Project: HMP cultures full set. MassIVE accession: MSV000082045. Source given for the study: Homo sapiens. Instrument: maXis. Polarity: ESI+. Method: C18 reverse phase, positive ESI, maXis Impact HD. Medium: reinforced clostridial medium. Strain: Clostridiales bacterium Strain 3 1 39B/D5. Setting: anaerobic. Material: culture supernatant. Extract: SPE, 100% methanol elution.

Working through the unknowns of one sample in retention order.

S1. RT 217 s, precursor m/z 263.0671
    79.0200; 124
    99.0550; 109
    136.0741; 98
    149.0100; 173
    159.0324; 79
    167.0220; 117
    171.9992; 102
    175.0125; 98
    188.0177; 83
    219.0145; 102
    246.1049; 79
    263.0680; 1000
Composition C15H12NaO3+; not identified further. Another ion of the same compound would help confirm this.

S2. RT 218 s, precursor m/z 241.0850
    81.9567; 54
    131.0002; 57
    133.0463; 81
    152.0635; 241
    153.0739; 108
    158.9597; 51
    160.9764; 54
    167.0332; 65
    167.0511; 73
    176.9918; 68
    179.0414; 68
    200.9647; 89
    201.0067; 62
    209.0598; 1000 = C14H9O2+ (CH4O lost)
    210.0620; 76
    215.0893; 49
    236.0343; 89
    237.1150; 76
[M+H]+ of C15H12O3, probably Methyl 2-benzoylbenzoate, COC(=O)c1ccccc1C(=O)c1ccccc1. Class: Benzene and substituted derivatives. This scan alone may not settle the call.
Chance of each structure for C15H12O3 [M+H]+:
  Methyl 2-benzoylbenzoate, COC(=O)c1ccccc1C(=O)c1ccccc1 0.72
  other 0.28

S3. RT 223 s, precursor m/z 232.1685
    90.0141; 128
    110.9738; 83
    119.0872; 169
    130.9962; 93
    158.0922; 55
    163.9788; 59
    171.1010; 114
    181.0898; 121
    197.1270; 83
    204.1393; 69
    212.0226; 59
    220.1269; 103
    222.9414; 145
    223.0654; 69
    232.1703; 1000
Composition C15H22NO+; not identified further. This scan alone may not settle the call.

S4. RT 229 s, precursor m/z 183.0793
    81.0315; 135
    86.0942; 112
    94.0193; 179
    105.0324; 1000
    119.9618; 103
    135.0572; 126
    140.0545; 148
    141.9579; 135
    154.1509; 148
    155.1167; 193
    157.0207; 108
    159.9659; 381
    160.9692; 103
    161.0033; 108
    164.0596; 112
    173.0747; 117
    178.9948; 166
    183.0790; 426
Composition C13H11O+; not identified further. This scan alone may not settle the call. Some main peaks are unassigned, so the spectrum may be mixed.

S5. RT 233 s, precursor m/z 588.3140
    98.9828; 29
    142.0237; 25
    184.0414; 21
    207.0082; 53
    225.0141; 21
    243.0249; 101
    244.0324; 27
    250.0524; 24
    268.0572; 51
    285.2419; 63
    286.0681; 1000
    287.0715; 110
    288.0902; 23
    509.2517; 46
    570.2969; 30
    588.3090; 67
Tentative formulas, best first: C30H47NNaO9+ 0.09.

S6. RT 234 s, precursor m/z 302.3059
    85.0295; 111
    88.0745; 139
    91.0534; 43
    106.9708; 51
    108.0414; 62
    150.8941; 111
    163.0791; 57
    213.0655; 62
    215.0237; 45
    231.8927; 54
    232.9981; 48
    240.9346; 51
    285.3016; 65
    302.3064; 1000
Tentative composition C18H40NO2+.

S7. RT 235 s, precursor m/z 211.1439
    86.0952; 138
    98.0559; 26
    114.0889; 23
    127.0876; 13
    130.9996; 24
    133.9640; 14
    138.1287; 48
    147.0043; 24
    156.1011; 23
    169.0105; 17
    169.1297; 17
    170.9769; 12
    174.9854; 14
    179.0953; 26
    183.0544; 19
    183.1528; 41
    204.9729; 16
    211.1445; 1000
C11H19N2O2+; most likely C11H18N2O2 as [M+H]+. No structure assigned.

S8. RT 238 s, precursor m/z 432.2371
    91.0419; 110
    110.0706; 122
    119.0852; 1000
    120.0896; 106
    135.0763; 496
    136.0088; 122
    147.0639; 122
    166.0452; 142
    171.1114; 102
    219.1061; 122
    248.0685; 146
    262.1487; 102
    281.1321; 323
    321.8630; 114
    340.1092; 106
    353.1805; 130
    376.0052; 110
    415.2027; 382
Tentative composition C24H34NO6+. This scan alone may not settle the call.

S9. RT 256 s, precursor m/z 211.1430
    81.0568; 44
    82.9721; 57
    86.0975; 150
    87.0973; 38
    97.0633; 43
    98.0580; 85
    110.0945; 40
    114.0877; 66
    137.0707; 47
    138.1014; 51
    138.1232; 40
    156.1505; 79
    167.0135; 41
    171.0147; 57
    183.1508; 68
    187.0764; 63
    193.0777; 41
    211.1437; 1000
Tentative composition C11H19N2O2+.

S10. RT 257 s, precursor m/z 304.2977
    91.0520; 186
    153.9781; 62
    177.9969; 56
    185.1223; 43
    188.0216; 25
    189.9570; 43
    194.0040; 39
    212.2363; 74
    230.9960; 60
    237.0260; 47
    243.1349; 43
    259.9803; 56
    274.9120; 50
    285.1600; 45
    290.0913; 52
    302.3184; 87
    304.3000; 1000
Composition C21H38N+; not identified further. This scan alone may not settle the call.

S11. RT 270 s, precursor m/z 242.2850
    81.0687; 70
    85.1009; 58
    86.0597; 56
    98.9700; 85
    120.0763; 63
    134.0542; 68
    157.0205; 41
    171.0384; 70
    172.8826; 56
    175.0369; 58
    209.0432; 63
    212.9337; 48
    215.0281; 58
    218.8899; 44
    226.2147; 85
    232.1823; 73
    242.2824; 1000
Tentative composition C16H36N+. This scan alone may not settle the call.

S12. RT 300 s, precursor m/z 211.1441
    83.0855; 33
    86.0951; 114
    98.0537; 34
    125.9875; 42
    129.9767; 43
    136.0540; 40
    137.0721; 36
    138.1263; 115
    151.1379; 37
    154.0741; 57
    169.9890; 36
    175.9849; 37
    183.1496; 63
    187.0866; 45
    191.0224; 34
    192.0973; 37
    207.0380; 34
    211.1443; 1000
C11H19N2O2+; most likely C11H18N2O2 as [M+H]+. No structure assigned.

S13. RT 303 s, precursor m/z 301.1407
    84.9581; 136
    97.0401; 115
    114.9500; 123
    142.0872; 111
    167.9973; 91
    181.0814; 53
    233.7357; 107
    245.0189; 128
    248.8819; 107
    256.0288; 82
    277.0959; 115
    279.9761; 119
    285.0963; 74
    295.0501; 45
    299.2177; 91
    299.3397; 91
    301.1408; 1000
Tentative composition C16H22NaO4+. This scan alone may not settle the call.

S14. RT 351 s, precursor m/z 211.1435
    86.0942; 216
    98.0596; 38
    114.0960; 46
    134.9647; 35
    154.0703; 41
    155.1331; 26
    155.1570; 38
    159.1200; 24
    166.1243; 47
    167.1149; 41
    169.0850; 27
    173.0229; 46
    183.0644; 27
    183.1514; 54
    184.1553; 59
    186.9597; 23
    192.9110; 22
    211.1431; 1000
Tentative composition C11H19N2O2+.

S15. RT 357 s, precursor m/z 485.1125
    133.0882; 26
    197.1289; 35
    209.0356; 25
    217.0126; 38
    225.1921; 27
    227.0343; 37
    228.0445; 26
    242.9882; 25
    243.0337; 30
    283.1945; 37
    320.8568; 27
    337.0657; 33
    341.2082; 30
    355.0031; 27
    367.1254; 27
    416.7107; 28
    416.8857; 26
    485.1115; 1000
Tentative composition C23H21F3N2NaO3S+. Another ion of the same compound would help confirm this.

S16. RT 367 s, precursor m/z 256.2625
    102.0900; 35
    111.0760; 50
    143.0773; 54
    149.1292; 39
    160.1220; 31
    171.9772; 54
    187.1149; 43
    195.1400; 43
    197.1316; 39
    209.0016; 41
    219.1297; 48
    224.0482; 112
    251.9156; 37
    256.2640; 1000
Tentative composition C16H34NO+. This scan alone may not settle the call.

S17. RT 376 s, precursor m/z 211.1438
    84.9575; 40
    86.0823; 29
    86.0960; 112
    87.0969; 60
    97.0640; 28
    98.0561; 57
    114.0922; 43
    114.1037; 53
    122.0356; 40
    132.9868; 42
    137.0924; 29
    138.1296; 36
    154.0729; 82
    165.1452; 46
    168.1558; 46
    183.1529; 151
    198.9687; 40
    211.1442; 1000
Tentative composition C11H19N2O2+.

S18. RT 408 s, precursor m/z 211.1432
    86.0959; 284 = C5H12N+
    98.0626; 132
    109.0750; 52 = C6H9N2+
    122.0937; 52
    127.0568; 78
    138.1421; 57
    153.0667; 54
    155.1539; 83 = C9H19N2+ (C2O2 lost)
    171.0886; 59
    171.1121; 103 = C8H15N2O2+ (C3H4 lost)
    183.1500; 114 = C10H19N2O+ (CO lost)
    184.1539; 47
    193.0790; 44
    211.1433; 1000 = C11H19N2O2+ (precursor)
Tentative composition C11H19N2O2+.
Chance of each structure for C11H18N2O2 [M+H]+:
  Cyclo(proline-leucine), CC(C)CC1NC(=O)C2CCCN2C1=O 0.08
  CCCCC1NC(=O)C2CCCN2C1=O 0.06
  other 0.86

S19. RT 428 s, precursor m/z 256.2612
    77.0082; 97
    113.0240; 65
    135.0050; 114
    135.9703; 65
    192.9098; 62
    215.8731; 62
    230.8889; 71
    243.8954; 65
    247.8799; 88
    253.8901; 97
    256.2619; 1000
Tentative composition C16H34NO+. This scan alone may not settle the call.

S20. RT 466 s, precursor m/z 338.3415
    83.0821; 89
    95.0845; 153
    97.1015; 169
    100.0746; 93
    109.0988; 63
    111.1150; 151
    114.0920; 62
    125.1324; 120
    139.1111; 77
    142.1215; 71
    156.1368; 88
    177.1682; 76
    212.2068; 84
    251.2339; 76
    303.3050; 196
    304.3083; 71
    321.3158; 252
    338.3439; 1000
Losses from the precursor: NH3 to 321.3158, H2O + NH3 to 303.3050. Tentative formulas, best first: C22H44NO+ 0.86. The first would be C22H43NO as [M+H]+. Under C22H44NO+: fragments: 321.3158 C22H41O+, 303.3050 C22H39+, 156.1368 C9H18NO+, 142.1215 C8H16NO+, 139.1111 C9H15O+, 125.1324 C9H17+, 114.0920 C6H12NO+, 100.0746 C5H10NO+, 97.1015 C7H13+, 95.0845 C7H11+.

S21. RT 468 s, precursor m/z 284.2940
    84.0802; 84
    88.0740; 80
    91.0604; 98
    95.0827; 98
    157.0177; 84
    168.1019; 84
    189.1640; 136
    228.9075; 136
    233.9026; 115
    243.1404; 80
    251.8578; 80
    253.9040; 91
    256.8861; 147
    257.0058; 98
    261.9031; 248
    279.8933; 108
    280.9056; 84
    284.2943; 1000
Tentative composition C18H38NO+.

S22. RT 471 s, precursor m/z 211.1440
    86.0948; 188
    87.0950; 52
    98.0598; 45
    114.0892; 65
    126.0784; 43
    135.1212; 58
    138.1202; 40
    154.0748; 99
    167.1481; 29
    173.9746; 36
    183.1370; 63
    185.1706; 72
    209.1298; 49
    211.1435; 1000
Composition C11H19N2O2+; not identified further. This scan alone may not settle the call.

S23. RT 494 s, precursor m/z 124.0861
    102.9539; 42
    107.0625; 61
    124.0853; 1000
Tentative composition C6H10N3+. This scan alone may not settle the call.

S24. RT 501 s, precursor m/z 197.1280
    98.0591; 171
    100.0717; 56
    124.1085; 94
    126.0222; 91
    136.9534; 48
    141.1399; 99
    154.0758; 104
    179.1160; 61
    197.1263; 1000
C10H17N2O2+; most likely C10H16N2O2 as [M+H]+. No structure assigned.

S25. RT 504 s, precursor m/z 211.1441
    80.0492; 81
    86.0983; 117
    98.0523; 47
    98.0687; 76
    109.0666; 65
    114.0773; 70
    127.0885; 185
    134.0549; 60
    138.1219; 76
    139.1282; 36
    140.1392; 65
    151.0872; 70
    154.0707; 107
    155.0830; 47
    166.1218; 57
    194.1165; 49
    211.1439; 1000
C11H19N2O2+; most likely C11H18N2O2 as [M+H]+. No structure assigned.
